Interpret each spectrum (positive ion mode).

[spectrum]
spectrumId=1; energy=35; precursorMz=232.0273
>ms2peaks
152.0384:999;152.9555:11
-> Best ion formula, uncertain: C8H10NO5S+.

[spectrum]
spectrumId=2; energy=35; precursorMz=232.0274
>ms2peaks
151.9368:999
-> Best ion formula, uncertain: C8H10NO5S+. This scan alone may not settle the call. Much of the strong signal is not assigned to this ion.

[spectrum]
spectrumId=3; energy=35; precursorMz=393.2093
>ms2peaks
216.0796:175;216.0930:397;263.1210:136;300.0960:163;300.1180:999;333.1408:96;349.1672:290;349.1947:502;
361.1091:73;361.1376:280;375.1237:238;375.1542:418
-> Best ion formula, uncertain: C16H34NaO9+. This scan alone may not settle the call.

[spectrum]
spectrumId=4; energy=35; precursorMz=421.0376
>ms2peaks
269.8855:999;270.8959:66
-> Likely inorganic or metal-containing ion. This scan alone may not settle the call. Estimated probability 0.78.

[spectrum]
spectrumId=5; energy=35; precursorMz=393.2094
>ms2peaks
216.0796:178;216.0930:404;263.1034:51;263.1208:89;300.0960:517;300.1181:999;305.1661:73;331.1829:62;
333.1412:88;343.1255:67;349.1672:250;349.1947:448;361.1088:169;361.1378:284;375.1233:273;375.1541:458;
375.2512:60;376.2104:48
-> Best ion formula, uncertain: C16H34NaO9+. This scan alone may not settle the call. Much of the strong signal is not assigned to this ion.

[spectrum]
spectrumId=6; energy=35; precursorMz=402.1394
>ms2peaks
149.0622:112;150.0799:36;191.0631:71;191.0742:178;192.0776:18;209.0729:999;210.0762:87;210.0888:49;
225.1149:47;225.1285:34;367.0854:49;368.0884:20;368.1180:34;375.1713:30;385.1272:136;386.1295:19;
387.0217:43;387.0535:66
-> Composition C17H24NO10+; not identified further. This scan alone may not settle the call.

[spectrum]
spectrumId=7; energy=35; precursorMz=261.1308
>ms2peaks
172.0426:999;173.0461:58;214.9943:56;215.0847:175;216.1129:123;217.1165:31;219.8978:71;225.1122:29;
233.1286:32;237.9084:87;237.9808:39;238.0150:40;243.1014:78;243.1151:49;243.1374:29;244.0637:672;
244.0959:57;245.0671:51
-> Likely metal adduct ion. Estimated probability 0.50.

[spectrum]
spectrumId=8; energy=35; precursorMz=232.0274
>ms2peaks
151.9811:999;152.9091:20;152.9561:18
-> Best ion formula, uncertain: C8H10NO5S+. This scan alone may not settle the call. Estimated probability 0.71.

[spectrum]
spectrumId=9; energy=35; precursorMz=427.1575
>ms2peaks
150.0774:47;169.1335:15;250.1485:13;251.0908:27;251.1255:271 C12H20NaO4+;251.1616:39;252.1281:20;252.1589:40;
282.1199:34;295.1150:999 C13H20NaO6+;296.1185:84;306.9862:12;307.0789:14;409.1474:60 C18H26NaO9+;411.2222:42
-> Best ion formula, uncertain: C18H28NaO10+. Estimated probability 0.56.

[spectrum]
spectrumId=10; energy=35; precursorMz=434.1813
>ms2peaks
157.0648:73 C11H9O+;183.0805:143 C13H11O+;184.0838:16;199.1118:509 C14H15O+;200.1152:53;240.1384:30;258.0794:16;258.1139:54 C15H16NO3+;
258.1489:999 C16H20NO2+;258.1835:31;259.0583:15;259.0950:16;259.1526:108;359.1126:164 C19H19O7+;360.1164:21;373.0466:14;
393.0137:35;412.0320:15
-> Best ion formula, uncertain: C22H28NO8+. Estimated probability 0.60.

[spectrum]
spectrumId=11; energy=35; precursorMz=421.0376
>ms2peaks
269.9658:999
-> Likely inorganic or metal-containing ion. This scan alone may not settle the call. Estimated probability 0.78.

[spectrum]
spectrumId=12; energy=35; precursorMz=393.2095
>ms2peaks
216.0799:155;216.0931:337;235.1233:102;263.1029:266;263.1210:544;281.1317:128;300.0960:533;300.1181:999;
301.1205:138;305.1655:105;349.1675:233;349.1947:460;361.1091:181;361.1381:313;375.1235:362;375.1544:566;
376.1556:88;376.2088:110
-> Best ion formula, uncertain: C16H34NaO9+. This scan alone may not settle the call. Much of the strong signal is not assigned to this ion.

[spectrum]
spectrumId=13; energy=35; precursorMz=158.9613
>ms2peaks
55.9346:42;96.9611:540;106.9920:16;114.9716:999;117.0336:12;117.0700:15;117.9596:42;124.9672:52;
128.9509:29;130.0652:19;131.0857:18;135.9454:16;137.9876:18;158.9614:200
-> Likely inorganic or metal-containing ion. Estimated probability 0.80.

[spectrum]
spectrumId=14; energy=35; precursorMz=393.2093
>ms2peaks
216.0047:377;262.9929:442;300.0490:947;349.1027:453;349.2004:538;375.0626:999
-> Best ion formula, uncertain: C16H34NaO9+. This scan alone may not settle the call.

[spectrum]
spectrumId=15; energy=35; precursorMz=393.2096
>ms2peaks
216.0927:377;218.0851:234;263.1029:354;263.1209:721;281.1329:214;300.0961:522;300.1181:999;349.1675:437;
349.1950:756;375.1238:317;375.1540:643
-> Best ion formula, uncertain: C16H34NaO9+. This scan alone may not settle the call.
